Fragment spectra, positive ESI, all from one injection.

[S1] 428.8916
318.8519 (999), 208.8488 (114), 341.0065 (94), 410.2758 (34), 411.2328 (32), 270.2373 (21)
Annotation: Ion formula C9H16Cl6O4P+; adduct and structure open. A better scan would help confirm this. tR 82.7 min.

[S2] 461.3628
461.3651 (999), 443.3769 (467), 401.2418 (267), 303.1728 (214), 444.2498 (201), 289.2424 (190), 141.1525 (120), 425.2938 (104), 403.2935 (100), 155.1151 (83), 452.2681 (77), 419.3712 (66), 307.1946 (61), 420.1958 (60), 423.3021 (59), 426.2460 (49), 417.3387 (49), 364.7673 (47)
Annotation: Tentative composition C29H49O4+. A better scan would help confirm this. Much of the strong signal is not assigned to this ion. tR 82.7 min.

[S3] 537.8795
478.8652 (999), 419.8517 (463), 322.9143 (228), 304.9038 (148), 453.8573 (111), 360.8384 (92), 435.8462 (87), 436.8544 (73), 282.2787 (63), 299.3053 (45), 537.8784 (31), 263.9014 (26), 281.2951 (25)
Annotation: Reads as inorganic or metal-containing ion. Estimated probability 0.80. tR 82.8 min.

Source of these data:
Source: Homo sapiens
Instrument: LTQ Orbitrap Velos
Run details: material: cultured lung cells, lipid extract; strain: Calu-3; method: lipidomics LC-MS/MS, positive mode, C18 column, LTQ Orbitrap Velos; extract: MPLEx chloroform/methanol, organic phase (lipids); time: 7 h; treatment: pandemic H1N1 influenza virus (Cal04)
Study: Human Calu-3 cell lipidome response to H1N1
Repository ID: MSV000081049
